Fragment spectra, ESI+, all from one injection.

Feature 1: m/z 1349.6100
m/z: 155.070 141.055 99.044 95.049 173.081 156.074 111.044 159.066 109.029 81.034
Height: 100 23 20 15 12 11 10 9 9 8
By mass alone: 159.066 C7H11O4+, 155.070 C8H11O3+, 141.055 C7H9O3+, 111.044 C6H7O2+, 109.029 C6H5O2+, 99.044 C5H7O2+, 95.049 C6H7O+, 81.034 C5H5O+. RT 309 s.

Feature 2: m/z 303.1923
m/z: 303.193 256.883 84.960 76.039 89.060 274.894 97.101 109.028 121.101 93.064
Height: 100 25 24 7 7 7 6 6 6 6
By mass alone: 121.101 C9H13+, 109.028 C6H5O2+, 97.101 C7H13+, 89.060 C4H9O2+, 76.039 C2H6NO2+. Often a marker: 89.060 (polyethylene glycol unit); isomers are possible. RT 277 s.

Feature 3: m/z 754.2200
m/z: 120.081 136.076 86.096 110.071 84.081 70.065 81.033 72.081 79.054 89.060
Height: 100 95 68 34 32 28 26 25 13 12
By mass alone: 136.076 C8H10NO+, 120.081 C8H10N+, 110.071 C5H8N3+, 89.060 C4H9O2+, 86.096 C5H12N+, 84.081 C5H10N+, 81.033 C5H5O+, 79.054 C6H7+, 72.081 C4H10N+, 70.065 C4H8N+. Often a marker: 136.076 (tyrosine immonium), 120.081 (phenylalanine immonium), 110.071 (histidine immonium); isomers are possible. RT 258 s.

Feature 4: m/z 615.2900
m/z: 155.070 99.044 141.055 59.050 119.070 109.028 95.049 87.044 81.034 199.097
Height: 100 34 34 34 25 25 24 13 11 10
By mass alone: 155.070 C8H11O3+, 141.055 C7H9O3+, 119.070 C5H11O3+, 109.028 C6H5O2+, 99.044 C5H7O2+, 95.049 C6H7O+, 87.044 C4H7O2+, 81.034 C5H5O+, 59.050 C3H7O+. RT 283 s.

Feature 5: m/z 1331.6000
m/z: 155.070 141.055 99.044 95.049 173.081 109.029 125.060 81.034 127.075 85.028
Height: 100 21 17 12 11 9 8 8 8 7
By mass alone: 173.081 C8H13O4+, 155.070 C8H11O3+, 141.055 C7H9O3+, 127.075 C7H11O2+, 125.060 C7H9O2+, 109.029 C6H5O2+, 99.044 C5H7O2+, 95.049 C6H7O+, 85.028 C4H5O2+, 81.034 C5H5O+. RT 304 s.

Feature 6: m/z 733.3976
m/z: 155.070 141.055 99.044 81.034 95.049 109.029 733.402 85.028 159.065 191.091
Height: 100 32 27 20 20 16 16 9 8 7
Tentatively OCCOCCOCCOCCOCCOCCOCCOCCOCCOCCOCCOCCOCCOCCOc1ccccc1 (C34H62O15, [M+Na]+). Likely class: Phenol ethers. Another ion of the same compound would help confirm this. RT 262 s.
Annotated peaks: 733.402: C34H62NaO15+ (precursor) | 191.091: C8H15O5+ | 159.065: C7H11O4+ | 155.070: C8H11O3+ | 141.055: C7H9O3+ | 109.029: C6H5O2+ | 99.044: C5H7O2+ | 95.049: C6H7O+ | 85.028: C4H5O2+ | 81.034: C5H5O+

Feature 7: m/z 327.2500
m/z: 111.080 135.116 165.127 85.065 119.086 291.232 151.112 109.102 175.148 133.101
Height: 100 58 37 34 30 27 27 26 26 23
By mass alone: 119.086 C9H11+, 111.080 C7H11O+, 109.102 C8H13+, 85.065 C5H9O+. RT 291 s.

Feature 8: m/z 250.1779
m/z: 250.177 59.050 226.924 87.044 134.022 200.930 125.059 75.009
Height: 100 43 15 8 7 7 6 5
C13H25NNaO2+; most likely C13H25NO2 as [M+Na]+. No structure assigned. Another ion of the same compound would help confirm this. RT 283 s.
Annotated peaks: 250.177: C13H25NNaO2+ (precursor) | 125.059: C7H9O2+ | 87.044: C4H7O2+ | 59.050: C3H7O+

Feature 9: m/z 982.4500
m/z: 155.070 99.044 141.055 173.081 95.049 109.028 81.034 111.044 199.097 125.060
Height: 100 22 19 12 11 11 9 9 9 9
By mass alone: 173.081 C8H13O4+, 155.070 C8H11O3+, 141.055 C7H9O3+, 125.060 C7H9O2+, 111.044 C6H7O2+, 109.028 C6H5O2+, 99.044 C5H7O2+, 95.049 C6H7O+, 81.034 C5H5O+. RT 299 s.

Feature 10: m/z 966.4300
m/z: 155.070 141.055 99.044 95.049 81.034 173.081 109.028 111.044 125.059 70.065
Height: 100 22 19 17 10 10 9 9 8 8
By mass alone: 173.081 C8H13O4+, 155.070 C8H11O3+, 141.055 C7H9O3+, 125.059 C7H9O2+, 111.044 C6H7O2+, 109.028 C6H5O2+, 99.044 C5H7O2+, 95.049 C6H7O+, 81.034 C5H5O+, 70.065 C4H8N+. RT 297 s.

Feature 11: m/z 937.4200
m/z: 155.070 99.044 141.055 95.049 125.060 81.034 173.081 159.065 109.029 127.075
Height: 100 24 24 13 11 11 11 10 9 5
By mass alone: 173.081 C8H13O4+, 159.065 C7H11O4+, 155.070 C8H11O3+, 141.055 C7H9O3+, 125.060 C7H9O2+, 109.029 C6H5O2+, 99.044 C5H7O2+, 95.049 C6H7O+, 81.034 C5H5O+. RT 273 s.

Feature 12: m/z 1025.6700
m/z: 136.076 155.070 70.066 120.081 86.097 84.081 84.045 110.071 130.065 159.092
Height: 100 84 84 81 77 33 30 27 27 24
By mass alone: 159.092 C10H11N2+, 155.070 C8H11O3+, 136.076 C8H10NO+, 130.065 C9H8N+, 120.081 C8H10N+, 110.071 C5H8N3+, 86.097 C5H12N+, 84.081 C5H10N+, 84.045 C4H6NO+, 70.066 C4H8N+. Often a marker: 159.092 (tryptophan immonium), 136.076 (tyrosine immonium), 130.065 (indole methylene); isomers are possible. RT 294 s.

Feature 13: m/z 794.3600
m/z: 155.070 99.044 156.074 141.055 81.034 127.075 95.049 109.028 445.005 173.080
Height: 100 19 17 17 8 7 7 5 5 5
By mass alone: 155.070 C8H11O3+, 141.055 C7H9O3+, 109.028 C6H5O2+, 99.044 C5H7O2+, 95.049 C6H7O+, 81.034 C5H5O+. RT 302 s.

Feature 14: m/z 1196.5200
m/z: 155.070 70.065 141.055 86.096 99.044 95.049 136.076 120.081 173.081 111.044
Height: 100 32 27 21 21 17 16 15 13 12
By mass alone: 155.070 C8H11O3+, 141.055 C7H9O3+, 136.076 C8H10NO+, 120.081 C8H10N+, 111.044 C6H7O2+, 99.044 C5H7O2+, 95.049 C6H7O+, 86.096 C5H12N+, 70.065 C4H8N+. Often a marker: 136.076 (tyrosine immonium), 120.081 (phenylalanine immonium), 86.096 (leucine or isoleucine immonium); isomers are possible. RT 298 s.

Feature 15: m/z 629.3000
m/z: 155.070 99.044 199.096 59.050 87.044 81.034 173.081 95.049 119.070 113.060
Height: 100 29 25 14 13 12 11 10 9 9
By mass alone: 155.070 C8H11O3+, 119.070 C5H11O3+, 113.060 C6H9O2+, 99.044 C5H7O2+, 95.049 C6H7O+, 87.044 C4H7O2+, 81.034 C5H5O+, 59.050 C3H7O+. Tentative formulas, best first: C27H49O16+ 0.33. RT 302 s.

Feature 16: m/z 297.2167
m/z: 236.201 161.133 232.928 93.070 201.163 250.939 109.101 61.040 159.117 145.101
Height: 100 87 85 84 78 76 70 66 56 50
Tentative composition C16H29N2O3+. A better scan would help confirm this. RT 259 s.
Annotated peaks: 236.201: C15H26NO+ (loss of CH3NO2) | 201.163: C15H21+ (loss of CH8N2O3) | 161.133: C12H17+ | 159.117: C12H15+ | 145.101: C11H13+ | 109.101: C8H13+ | 93.070: C7H9+

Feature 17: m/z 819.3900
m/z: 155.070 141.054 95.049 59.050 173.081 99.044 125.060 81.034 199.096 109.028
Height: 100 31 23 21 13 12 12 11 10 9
By mass alone: 173.081 C8H13O4+, 155.070 C8H11O3+, 141.054 C7H9O3+, 125.060 C7H9O2+, 109.028 C6H5O2+, 99.044 C5H7O2+, 95.049 C6H7O+, 81.034 C5H5O+, 59.050 C3H7O+. RT 304 s.

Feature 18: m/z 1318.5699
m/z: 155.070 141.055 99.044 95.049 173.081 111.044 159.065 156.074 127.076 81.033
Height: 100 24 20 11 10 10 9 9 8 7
By mass alone: 159.065 C7H11O4+, 155.070 C8H11O3+, 141.055 C7H9O3+, 127.076 C7H11O2+, 111.044 C6H7O2+, 99.044 C5H7O2+, 95.049 C6H7O+, 81.033 C5H5O+. RT 284 s.

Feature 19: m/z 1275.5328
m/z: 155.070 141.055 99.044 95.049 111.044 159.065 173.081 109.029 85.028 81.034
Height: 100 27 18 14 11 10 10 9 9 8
By mass alone: 155.070 C8H11O3+, 141.055 C7H9O3+, 111.044 C6H7O2+, 109.029 C6H5O2+, 99.044 C5H7O2+, 95.049 C6H7O+, 85.028 C4H5O2+, 81.034 C5H5O+. RT 285 s.

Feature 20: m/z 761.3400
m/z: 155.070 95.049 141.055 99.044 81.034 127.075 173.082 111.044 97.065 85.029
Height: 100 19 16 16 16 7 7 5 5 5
By mass alone: 155.070 C8H11O3+, 141.055 C7H9O3+, 127.075 C7H11O2+, 111.044 C6H7O2+, 99.044 C5H7O2+, 95.049 C6H7O+, 81.034 C5H5O+. RT 267 s.

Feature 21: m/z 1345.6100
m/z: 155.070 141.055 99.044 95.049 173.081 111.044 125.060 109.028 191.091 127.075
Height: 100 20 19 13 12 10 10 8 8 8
By mass alone: 155.070 C8H11O3+, 141.055 C7H9O3+, 127.075 C7H11O2+, 125.060 C7H9O2+, 111.044 C6H7O2+, 109.028 C6H5O2+, 99.044 C5H7O2+, 95.049 C6H7O+. RT 307 s.

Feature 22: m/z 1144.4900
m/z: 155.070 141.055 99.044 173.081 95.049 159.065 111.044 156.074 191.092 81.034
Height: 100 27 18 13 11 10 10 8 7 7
By mass alone: 173.081 C8H13O4+, 159.065 C7H11O4+, 155.070 C8H11O3+, 141.055 C7H9O3+, 111.044 C6H7O2+, 99.044 C5H7O2+, 95.049 C6H7O+, 81.034 C5H5O+. RT 294 s.

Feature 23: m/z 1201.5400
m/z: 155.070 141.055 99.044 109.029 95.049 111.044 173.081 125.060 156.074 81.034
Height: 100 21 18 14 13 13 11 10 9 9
By mass alone: 173.081 C8H13O4+, 155.070 C8H11O3+, 141.055 C7H9O3+, 125.060 C7H9O2+, 111.044 C6H7O2+, 109.029 C6H5O2+, 99.044 C5H7O2+, 95.049 C6H7O+, 81.034 C5H5O+. RT 301 s.

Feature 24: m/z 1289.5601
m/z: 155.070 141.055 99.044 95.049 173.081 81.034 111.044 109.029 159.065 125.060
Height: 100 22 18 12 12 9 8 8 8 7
By mass alone: 173.081 C8H13O4+, 159.065 C7H11O4+, 155.070 C8H11O3+, 141.055 C7H9O3+, 125.060 C7H9O2+, 111.044 C6H7O2+, 109.029 C6H5O2+, 99.044 C5H7O2+, 95.049 C6H7O+, 81.034 C5H5O+. RT 302 s.

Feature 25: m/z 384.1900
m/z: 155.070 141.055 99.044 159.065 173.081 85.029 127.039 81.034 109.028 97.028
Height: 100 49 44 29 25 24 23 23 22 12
By mass alone: 173.081 C8H13O4+, 155.070 C8H11O3+, 141.055 C7H9O3+, 127.039 C6H7O3+, 109.028 C6H5O2+, 99.044 C5H7O2+, 97.028 C5H5O2+, 85.029 C4H5O2+, 81.034 C5H5O+. RT 301 s.

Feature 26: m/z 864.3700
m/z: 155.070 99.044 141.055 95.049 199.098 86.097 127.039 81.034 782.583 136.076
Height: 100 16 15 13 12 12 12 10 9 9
By mass alone: 155.070 C8H11O3+, 141.055 C7H9O3+, 136.076 C8H10NO+, 127.039 C6H7O3+, 99.044 C5H7O2+, 95.049 C6H7O+, 86.097 C5H12N+, 81.034 C5H5O+. RT 308 s.

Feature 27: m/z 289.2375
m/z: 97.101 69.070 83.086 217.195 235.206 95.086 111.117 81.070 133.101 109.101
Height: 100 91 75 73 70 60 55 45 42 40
C16H33O4+; most likely C16H32O4 as [M+H]+. No structure assigned. Likely class: Fatty Acyls. RT 280 s.
Possible structures for C16H32O4 [M+H]+ (probability): 10,16-dihydroxyhexadecanoic acid, O=C(O)CCCCCCCCC(O)CCCCCCO, p=0.13 | 9,16-dihydroxy-palmitic acid, O=C(O)CCCCCCCC(O)CCCCCCCO, p=0.05 | 11,16-dihydroxyhexadecanoic acid, O=C(O)CCCCCCCCCC(O)CCCCCO, p=0.03 | other, p=0.79
Annotated peaks: 235.206: C16H27O+ (loss of 3 H2O) | 217.195: C16H25+ (loss of H8O4) | 133.101: C10H13+ | 111.117: C8H15+ | 109.101: C8H13+ | 97.101: C7H13+ | 95.086: C7H11+ | 83.086: C6H11+ | 81.070: C6H9+ | 69.070: C5H9+

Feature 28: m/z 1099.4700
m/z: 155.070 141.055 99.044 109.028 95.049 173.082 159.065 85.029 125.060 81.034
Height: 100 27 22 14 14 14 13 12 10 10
By mass alone: 155.070 C8H11O3+, 141.055 C7H9O3+, 125.060 C7H9O2+, 109.028 C6H5O2+, 99.044 C5H7O2+, 95.049 C6H7O+, 85.029 C4H5O2+, 81.034 C5H5O+. RT 290 s.

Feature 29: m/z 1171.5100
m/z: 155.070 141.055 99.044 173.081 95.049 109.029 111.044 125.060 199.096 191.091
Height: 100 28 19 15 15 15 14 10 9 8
By mass alone: 155.070 C8H11O3+, 141.055 C7H9O3+, 125.060 C7H9O2+, 111.044 C6H7O2+, 109.029 C6H5O2+, 99.044 C5H7O2+, 95.049 C6H7O+. RT 289 s.

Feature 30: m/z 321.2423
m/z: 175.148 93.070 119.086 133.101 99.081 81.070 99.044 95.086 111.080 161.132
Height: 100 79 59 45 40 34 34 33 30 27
Tentative composition C20H33O3+. The call may need more than this one scan. RT 268 s.
Annotated peaks: 175.148: C13H19+ | 161.132: C12H17+ | 133.101: C10H13+ | 119.086: C9H11+ | 111.080: C7H11O+ | 99.081: C6H11O+ | 99.044: C5H7O2+ | 95.086: C7H11+ | 93.070: C7H9+ | 81.070: C6H9+

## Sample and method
Organism or sample type: Homo sapiens
Instrument: Q Exactive
Material: saliva
Extract: 80% methanol
Time: 16:00 h
Study: SEED - Saliva Dataset
Keywords: saliva, human, SEED
